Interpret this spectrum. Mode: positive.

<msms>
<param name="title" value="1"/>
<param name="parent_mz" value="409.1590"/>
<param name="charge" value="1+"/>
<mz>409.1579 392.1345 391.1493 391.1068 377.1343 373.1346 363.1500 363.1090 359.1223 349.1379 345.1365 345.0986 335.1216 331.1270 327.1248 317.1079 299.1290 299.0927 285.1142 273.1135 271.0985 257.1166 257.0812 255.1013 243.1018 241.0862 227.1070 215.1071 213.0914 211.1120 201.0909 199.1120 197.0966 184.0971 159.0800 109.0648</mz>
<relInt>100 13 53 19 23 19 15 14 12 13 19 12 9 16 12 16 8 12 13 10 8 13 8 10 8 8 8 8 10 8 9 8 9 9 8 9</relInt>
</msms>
Tentative composition C18H20F3N6O2+. (p = 0.53). Elutes at 2.7 min.
Annotated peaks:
m/z 109.0648 C7H9O+
m/z 255.1013 C14H13N3O2+•
m/z 257.1166 C9H14FN6O2+
m/z 271.0985 C14H12FN4O+
m/z 273.1135 C17H13N4+
m/z 285.1142 C15H14FN4O+
m/z 317.1079 C15H13F2N5O+•
m/z 327.1248 C17H16FN4O2+ loss of CH4F2N2
m/z 335.1216 C15H14F3N6+ loss of C3H6O2
m/z 349.1379 C16H16F3N6+ loss of C2H4O2
m/z 359.1223 C17H14F3N6+ loss of CH6O2
m/z 363.1500 C17H19F2N5O2+•
m/z 373.1346 C18H17F2N5O2+•
m/z 377.1343 C17H16F3N6O+ loss of CH4O
m/z 391.1493 C18H18F3N6O+ loss of H2O
m/z 392.1345 C18H17F3N5O2+ loss of NH3
m/z 409.1579 C18H20F3N6O2+ (precursor)

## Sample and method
Source given for the study: environmental samples
Mass spectrometer: Q Exactive
Setting: Station M
Method: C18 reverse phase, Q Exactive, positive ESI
Extract: solid phase extraction (PPL), methanol
Material: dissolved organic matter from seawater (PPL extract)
Title: Lab ETNP 2017 and 2018
